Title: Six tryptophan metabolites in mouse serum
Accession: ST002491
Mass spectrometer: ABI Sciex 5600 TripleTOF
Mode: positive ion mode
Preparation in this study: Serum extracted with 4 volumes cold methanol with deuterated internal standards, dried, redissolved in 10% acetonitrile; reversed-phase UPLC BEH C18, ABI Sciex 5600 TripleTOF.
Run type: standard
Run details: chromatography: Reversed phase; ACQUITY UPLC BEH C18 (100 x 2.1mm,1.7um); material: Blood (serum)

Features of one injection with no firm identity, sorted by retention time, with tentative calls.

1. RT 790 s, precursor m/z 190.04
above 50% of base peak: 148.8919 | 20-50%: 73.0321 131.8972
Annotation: Reads as inorganic or metal-containing ion. This scan alone may not settle the call.

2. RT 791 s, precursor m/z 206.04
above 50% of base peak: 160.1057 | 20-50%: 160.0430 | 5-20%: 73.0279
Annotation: Reads as siloxane background ion. This scan alone may not settle the call.

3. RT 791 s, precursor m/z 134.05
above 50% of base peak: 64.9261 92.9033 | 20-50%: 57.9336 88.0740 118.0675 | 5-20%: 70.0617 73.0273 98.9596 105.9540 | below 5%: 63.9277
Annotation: Reads as inorganic or metal-containing ion. This scan alone may not settle the call.
